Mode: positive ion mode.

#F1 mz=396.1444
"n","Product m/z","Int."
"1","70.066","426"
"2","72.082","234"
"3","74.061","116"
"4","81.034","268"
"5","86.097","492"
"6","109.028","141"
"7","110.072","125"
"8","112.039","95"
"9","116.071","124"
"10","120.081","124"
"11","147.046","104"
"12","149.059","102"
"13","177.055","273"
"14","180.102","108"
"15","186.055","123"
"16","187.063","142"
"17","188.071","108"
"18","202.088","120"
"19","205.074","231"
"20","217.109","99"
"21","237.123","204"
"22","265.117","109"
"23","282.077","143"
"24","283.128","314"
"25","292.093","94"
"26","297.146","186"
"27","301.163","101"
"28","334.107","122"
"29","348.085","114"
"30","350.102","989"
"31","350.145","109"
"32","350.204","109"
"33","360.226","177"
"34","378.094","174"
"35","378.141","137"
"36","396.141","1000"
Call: By mass alone: 120.081 C8H10N+, 116.071 C5H10NO2+, 112.039 C5H6NO2+, 110.072 C5H8N3+, 86.097 C5H12N+, 81.034 C5H5O+, 74.061 C3H8NO+, 72.082 C4H10N+, 70.066 C4H8N+. Formula: undetermined. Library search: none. Retention time: 551 s.

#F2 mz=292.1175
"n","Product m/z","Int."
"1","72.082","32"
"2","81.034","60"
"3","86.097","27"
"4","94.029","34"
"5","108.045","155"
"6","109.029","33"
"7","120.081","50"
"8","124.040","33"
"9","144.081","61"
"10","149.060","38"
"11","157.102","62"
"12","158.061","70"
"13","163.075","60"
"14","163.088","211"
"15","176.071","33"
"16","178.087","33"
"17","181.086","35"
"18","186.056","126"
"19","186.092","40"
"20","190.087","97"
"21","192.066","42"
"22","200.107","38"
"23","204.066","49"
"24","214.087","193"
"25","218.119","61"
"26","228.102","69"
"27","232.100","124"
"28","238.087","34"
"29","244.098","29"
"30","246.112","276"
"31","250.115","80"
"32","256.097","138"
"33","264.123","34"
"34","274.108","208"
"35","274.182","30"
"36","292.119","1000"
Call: Ion formula probably C15H18NO5+. Estimated probability 0.84. Retention time: 551 s.
Peaks: 72.082 C4H10N+; 81.034 C5H5O+; 86.097 C5H12N+; 94.029 C5H4NO+; 108.045 C6H6NO+; 109.029 C6H5O2+; 120.081 C8H10N+; 124.040 C6H6NO2+; 144.081 C10H10N+; 149.060 C9H9O2+; 157.102 C12H13+; 158.061 C10H8NO+; 163.075 C10H11O2+; 176.071 C10H10NO2+; 178.087 C10H12NO2+; 181.086 C10H13O3+; 186.056 C11H8NO2+; 186.092 C12H12NO+; 190.087 C11H12NO2+; 192.066 C10H10NO3+; 200.107 C13H14NO+ loss of C2H4O4; 204.066 C11H10NO3+ loss of C4H8O2; 214.087 C13H12NO2+ loss of C2H6O3; 218.119 C13H16NO2+ loss of C2H2O3; 228.102 C14H14NO2+ loss of CH2O2 + H2O; 238.087 C15H12NO2+ loss of 3 H2O; 244.098 C14H14NO3+ loss of CH4O2; 256.097 C15H14NO3+ loss of 2 H2O; 264.123 C14H18NO4+ loss of CO; 274.108 C15H16NO4+ loss of H2O; 292.119 precursor

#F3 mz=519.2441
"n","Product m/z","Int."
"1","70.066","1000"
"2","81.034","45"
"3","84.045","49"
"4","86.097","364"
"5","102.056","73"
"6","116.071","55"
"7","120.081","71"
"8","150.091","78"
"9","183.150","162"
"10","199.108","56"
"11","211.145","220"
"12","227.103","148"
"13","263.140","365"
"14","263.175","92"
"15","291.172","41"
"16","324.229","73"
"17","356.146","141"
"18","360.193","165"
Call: Likely formula C25H34N4O8 ([M+H]+, ion C25H35N4O8+). Estimated probability 0.82. Retention time: 551 s.
Peaks: 70.066 C4H8N+; 81.034 C5H5O+; 84.045 C4H6NO+; 86.097 C5H12N+; 102.056 C4H8NO2+; 116.071 C5H10NO2+; 120.081 C8H10N+; 150.091 C9H12NO+; 183.150 C10H19N2O+; 199.108 C9H15N2O3+; 211.145 C11H19N2O2+; 227.103 C10H15N2O4+; 263.140 C14H19N2O3+; 291.172 C16H23N2O3+; 324.229 C17H30N3O3+; 356.146 C15H22N3O7+; 360.193 C19H26N3O4+

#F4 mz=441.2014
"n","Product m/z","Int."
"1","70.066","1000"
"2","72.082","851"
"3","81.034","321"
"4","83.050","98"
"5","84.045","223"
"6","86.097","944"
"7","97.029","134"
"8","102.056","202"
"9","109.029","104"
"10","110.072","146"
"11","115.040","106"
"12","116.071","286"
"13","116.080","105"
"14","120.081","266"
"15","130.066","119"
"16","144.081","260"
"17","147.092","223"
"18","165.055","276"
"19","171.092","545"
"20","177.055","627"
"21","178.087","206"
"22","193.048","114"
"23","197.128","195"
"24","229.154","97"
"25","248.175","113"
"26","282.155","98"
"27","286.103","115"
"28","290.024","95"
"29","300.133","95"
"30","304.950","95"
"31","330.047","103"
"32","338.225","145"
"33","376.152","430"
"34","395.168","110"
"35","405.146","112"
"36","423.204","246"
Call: By mass alone: 147.092 C9H11N2+, 130.066 C9H8N+, 120.081 C8H10N+, 116.071 C5H10NO2+, 115.040 C5H7O3+, 110.072 C5H8N3+, 109.029 C6H5O2+, 102.056 C4H8NO2+, 97.029 C5H5O2+, 86.097 C5H12N+, 84.045 C4H6NO+, 83.050 C5H7O+, 81.034 C5H5O+, 72.082 C4H10N+, 70.066 C4H8N+. Formula: undetermined. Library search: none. Retention time: 551 s.

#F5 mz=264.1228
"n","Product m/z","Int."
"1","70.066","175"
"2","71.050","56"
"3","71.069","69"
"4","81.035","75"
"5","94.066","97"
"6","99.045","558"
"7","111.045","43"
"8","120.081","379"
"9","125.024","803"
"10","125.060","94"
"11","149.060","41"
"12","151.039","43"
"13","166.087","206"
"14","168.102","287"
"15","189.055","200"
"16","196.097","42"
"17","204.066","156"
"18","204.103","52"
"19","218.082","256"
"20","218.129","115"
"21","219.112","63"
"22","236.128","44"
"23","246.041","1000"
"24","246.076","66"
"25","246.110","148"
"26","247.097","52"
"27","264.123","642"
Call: Ion formula C14H18NO4+; adduct and structure open. Likely class: Carboxylic acids and derivatives. Estimated probability 1.00. Retention time: 551 s.
Peaks: 70.066 C4H8N+; 71.050 C4H7O+; 81.035 C5H5O+; 94.066 C6H8N+; 99.045 C5H7O2+; 111.045 C6H7O2+; 120.081 C8H10N+; 125.024 C6H5O3+; 125.060 C7H9O2+; 149.060 C9H9O2+; 151.039 C8H7O3+; 166.087 C9H12NO2+ loss of C5H6O2; 168.102 C9H14NO2+ loss of C5H4O2; 189.055 C11H9O3+ loss of C3H9NO; 196.097 C10H14NO3+ loss of C4H4O; 204.066 C11H10NO3+ loss of C3H8O; 204.103 C12H14NO2+ loss of C2H4O2; 218.082 C12H12NO3+ loss of C2H6O; 236.128 C13H18NO3+ loss of CO; 247.097 C14H15O4+ loss of NH3; 264.123 precursor

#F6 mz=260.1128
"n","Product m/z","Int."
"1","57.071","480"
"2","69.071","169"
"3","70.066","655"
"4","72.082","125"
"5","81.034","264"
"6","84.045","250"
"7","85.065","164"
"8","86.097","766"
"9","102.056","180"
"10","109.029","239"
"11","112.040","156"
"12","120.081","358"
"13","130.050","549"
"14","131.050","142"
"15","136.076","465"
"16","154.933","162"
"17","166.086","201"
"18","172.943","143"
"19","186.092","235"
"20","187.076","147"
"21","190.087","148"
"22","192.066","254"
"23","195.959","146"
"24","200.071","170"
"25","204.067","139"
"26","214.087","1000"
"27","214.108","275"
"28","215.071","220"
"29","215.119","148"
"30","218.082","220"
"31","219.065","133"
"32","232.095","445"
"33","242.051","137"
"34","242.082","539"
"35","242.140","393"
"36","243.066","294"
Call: Likely formula C11H17NO6 ([M+H]+, ion C11H18NO6+). Estimated probability 0.95. Retention time: 552 s.
Peaks: 57.071 C4H9+; 69.071 C5H9+; 70.066 C4H8N+; 72.082 C4H10N+; 81.034 C5H5O+; 84.045 C4H6NO+; 85.065 C5H9O+; 86.097 C5H12N+; 102.056 C4H8NO2+; 109.029 C6H5O2+; 112.040 C5H6NO2+; 120.081 C8H10N+; 130.050 C5H8NO3+; 131.050 C9H7O+; 136.076 C8H10NO+; 166.086 C9H12NO2+ loss of C2H6O4; 192.066 C10H10NO3+ loss of CH8O3; 214.108 C10H16NO4+ loss of CH2O2

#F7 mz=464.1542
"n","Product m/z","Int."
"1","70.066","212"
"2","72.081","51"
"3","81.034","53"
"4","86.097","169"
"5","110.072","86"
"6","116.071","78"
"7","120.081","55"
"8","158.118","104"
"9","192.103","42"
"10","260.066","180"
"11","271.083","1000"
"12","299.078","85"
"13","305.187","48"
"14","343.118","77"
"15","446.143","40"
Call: By mass alone: 120.081 C8H10N+, 116.071 C5H10NO2+, 110.072 C5H8N3+, 86.097 C5H12N+, 81.034 C5H5O+, 72.081 C4H10N+, 70.066 C4H8N+. Tentative formulas, best first: C21H23N5NaO6+ 0.39; C16H27N5O9P+ 0.27. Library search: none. Retention time: 552 s.

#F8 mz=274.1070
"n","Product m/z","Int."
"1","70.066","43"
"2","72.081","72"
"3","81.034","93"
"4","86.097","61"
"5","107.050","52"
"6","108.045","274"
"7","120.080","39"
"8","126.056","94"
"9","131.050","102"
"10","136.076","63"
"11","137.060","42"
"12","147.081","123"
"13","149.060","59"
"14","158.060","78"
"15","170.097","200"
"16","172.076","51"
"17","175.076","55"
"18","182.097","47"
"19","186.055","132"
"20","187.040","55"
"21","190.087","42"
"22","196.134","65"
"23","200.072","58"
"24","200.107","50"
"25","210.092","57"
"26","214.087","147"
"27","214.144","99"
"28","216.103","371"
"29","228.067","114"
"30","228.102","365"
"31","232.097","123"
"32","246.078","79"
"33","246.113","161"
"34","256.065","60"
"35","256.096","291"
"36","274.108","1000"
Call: Likely formula C15H15NO4 ([M+H]+, ion C15H16NO4+). Estimated probability 0.83. Retention time: 552 s.
Peaks: 70.066 C4H8N+; 72.081 C4H10N+; 81.034 C5H5O+; 107.050 C7H7O+; 108.045 C6H6NO+; 120.080 C8H10N+; 126.056 C6H8NO2+; 131.050 C9H7O+; 136.076 C8H10NO+; 137.060 C8H9O2+; 147.081 C10H11O+; 149.060 C9H9O2+; 158.060 C10H8NO+; 170.097 C12H12N+; 172.076 C11H10NO+; 175.076 C11H11O2+ loss of C4H5NO2; 182.097 C13H12N+ loss of C2H4O4; 186.055 C11H8NO2+ loss of C4H8O2; 187.040 C11H7O3+ loss of C4H9NO; 190.087 C11H12NO2+ loss of C4H4O2; 200.072 C12H10NO2+ loss of C3H6O2; 200.107 C13H14NO+ loss of C2H2O3; 210.092 C14H12NO+ loss of CH2O2 + H2O; 214.087 C13H12NO2+ loss of C2H4O2; 216.103 C13H14NO2+ loss of C2H2O2; 228.067 C13H10NO3+ loss of C2H6O; 228.102 C14H14NO2+ loss of CH2O2; 246.078 C13H12NO4+ loss of C2H4; 246.113 C14H16NO3+ loss of CO; 274.108 precursor

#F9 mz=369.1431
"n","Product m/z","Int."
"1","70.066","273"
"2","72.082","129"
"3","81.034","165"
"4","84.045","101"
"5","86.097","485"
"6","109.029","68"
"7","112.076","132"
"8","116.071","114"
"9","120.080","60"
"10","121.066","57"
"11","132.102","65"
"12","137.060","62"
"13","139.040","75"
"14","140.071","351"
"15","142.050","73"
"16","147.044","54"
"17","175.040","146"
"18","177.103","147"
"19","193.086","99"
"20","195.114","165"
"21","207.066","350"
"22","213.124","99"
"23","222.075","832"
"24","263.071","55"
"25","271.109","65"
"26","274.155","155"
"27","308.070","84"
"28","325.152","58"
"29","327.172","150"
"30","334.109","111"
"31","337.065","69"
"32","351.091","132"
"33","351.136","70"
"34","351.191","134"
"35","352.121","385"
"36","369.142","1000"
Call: Losses from the precursor: H2O + NH3 to 334.109. By mass alone: 142.050 C6H8NO3+, 140.071 C7H10NO2+, 139.040 C7H7O3+, 132.102 C6H14NO2+, 121.066 C8H9O+, 116.071 C5H10NO2+, 112.076 C6H10NO+, 109.029 C6H5O2+, 86.097 C5H12N+, 84.045 C4H6NO+, 81.034 C5H5O+, 72.082 C4H10N+, 70.066 C4H8N+. Formula: undetermined. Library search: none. Retention time: 552 s.

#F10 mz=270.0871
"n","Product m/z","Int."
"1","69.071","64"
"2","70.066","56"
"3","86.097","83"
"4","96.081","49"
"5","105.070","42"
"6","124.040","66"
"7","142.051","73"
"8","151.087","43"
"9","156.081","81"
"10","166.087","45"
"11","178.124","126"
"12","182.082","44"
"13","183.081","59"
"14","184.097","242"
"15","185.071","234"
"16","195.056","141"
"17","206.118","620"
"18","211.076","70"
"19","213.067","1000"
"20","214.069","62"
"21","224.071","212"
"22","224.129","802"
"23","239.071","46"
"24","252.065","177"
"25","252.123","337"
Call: Losses from the precursor: C2H5NO2 to 195.056. By mass alone: 156.081 C11H10N+, 142.051 C6H8NO3+, 124.040 C6H6NO2+, 86.097 C5H12N+, 70.066 C4H8N+, 69.071 C5H9+. Formula: undetermined. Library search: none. Retention time: 552 s.

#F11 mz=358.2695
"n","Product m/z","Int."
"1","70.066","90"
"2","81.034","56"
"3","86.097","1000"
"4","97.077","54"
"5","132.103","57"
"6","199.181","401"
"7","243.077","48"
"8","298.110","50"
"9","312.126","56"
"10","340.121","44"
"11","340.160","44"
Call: Likely formula C18H35N3O4 ([M+H]+, ion C18H36N3O4+). Estimated probability 0.93. Retention time: 552 s.
Possible structures for C18H35N3O4 [M+H]+ (probability): 0.15 Leu-leu-leu, CC(C)CC(N)C(=O)NC(CC(C)C)C(=O)NC(CC(C)C)C(=O)O; 0.04 Ile-Ile-Ile, CCC(C)C(N)C(=O)NC(C(=O)NC(C(=O)O)C(C)CC)C(C)CC; 0.81 other
Peaks: 70.066 C4H8N+; 81.034 C5H5O+; 86.097 C5H12N+; 97.077 C5H9N2+; 132.103 C6H14NO2+; 199.181 C11H23N2O+

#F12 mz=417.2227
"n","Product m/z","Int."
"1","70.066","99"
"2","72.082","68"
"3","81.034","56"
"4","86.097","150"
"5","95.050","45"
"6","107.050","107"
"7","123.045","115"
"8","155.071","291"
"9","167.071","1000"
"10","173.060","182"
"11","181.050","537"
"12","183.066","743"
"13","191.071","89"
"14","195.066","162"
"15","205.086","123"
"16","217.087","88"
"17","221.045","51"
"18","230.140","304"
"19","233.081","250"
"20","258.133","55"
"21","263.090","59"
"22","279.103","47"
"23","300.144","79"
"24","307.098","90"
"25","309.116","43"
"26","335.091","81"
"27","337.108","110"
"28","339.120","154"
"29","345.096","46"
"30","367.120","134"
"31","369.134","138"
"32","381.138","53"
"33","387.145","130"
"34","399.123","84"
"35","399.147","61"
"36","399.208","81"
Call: Ion formula probably C19H33N2O8+. Estimated probability 0.56. Retention time: 552 s.
Peaks: 70.066 C4H8N+; 72.082 C4H10N+; 81.034 C5H5O+; 86.097 C5H12N+; 95.050 C6H7O+; 107.050 C7H7O+; 123.045 C7H7O2+; 155.071 C8H11O3+; 167.071 C9H11O3+; 173.060 C11H9O2+; 181.050 C9H9O4+; 183.066 C9H11O4+; 191.071 C11H11O3+; 195.066 C10H11O4+; 205.086 C12H13O3+; 217.087 C13H13O3+; 221.045 C11H9O5+; 230.140 C11H20NO4+

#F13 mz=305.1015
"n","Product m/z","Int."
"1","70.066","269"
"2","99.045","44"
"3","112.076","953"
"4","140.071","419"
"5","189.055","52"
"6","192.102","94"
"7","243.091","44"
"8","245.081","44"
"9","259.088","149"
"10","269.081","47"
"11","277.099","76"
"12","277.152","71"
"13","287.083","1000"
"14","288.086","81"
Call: By mass alone: 140.071 C7H10NO2+, 112.076 C6H10NO+, 70.066 C4H8N+. Formula: undetermined. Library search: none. Retention time: 552 s.

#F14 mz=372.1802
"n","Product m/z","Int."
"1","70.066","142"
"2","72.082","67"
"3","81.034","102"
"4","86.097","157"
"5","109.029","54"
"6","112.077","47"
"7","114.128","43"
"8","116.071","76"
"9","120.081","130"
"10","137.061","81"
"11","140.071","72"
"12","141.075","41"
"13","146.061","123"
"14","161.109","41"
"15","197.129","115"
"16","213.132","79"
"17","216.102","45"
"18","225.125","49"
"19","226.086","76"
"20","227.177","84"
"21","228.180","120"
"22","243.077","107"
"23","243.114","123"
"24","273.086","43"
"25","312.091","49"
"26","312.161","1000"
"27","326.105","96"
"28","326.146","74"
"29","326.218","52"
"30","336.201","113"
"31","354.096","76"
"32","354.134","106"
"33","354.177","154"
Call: Losses from the precursor: C2H4O2 to 312.161. By mass alone: 140.071 C7H10NO2+, 137.061 C8H9O2+, 120.081 C8H10N+, 116.071 C5H10NO2+, 109.029 C6H5O2+, 86.097 C5H12N+, 81.034 C5H5O+, 72.082 C4H10N+, 70.066 C4H8N+. Formula: undetermined. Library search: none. Retention time: 552 s.

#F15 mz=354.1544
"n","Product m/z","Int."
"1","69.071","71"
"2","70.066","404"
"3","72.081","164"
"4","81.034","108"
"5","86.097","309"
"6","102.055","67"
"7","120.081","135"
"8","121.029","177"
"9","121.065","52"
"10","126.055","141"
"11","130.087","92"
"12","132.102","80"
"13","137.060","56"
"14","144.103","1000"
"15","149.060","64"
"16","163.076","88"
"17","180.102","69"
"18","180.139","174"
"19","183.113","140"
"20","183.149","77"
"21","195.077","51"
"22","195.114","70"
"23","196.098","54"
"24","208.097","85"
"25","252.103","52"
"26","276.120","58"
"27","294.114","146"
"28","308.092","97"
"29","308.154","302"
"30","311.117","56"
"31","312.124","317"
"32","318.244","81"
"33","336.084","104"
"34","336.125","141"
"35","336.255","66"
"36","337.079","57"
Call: Ion formula probably C17H24NO7+. Estimated probability 0.82. Retention time: 553 s.
Peaks: 69.071 C5H9+; 70.066 C4H8N+; 72.081 C4H10N+; 81.034 C5H5O+; 86.097 C5H12N+; 102.055 C4H8NO2+; 120.081 C8H10N+; 121.029 C7H5O2+; 121.065 C8H9O+; 126.055 C6H8NO2+; 130.087 C6H12NO2+; 132.102 C6H14NO2+; 137.060 C8H9O2+; 144.103 C7H14NO2+; 149.060 C9H9O2+; 163.076 C10H11O2+; 180.139 C11H18NO+; 196.098 C10H14NO3+; 208.097 C11H14NO3+; 252.103 C16H14NO2+

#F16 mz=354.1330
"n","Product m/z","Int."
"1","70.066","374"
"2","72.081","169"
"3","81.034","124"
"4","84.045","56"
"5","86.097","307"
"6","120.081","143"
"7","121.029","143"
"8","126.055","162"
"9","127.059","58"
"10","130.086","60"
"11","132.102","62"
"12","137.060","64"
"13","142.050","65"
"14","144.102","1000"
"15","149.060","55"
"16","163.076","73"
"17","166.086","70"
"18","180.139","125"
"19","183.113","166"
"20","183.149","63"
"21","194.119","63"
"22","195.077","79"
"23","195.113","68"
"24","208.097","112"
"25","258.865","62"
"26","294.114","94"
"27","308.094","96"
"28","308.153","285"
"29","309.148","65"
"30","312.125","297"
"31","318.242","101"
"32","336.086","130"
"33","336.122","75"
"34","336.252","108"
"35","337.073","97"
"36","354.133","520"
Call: Losses from the precursor: C2H2O to 312.125. By mass alone: 144.102 C7H14NO2+, 142.050 C6H8NO3+, 132.102 C6H14NO2+, 126.055 C6H8NO2+, 120.081 C8H10N+, 86.097 C5H12N+, 84.045 C4H6NO+, 81.034 C5H5O+, 72.081 C4H10N+, 70.066 C4H8N+. Tentative formulas, best first: C12H24N3O7S+ 0.09. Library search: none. Retention time: 553 s.

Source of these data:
Source given for the study: cereal vinegar sediment (food)
Instrument: Q Exactive HF-X
Preparation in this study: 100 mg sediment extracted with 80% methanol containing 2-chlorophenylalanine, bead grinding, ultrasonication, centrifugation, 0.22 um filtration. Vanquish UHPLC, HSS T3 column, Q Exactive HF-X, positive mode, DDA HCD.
Method: positive mode, HSS T3, Q Exactive HF-X
Extract: 80% methanol
Material: cereal vinegar sediment
Data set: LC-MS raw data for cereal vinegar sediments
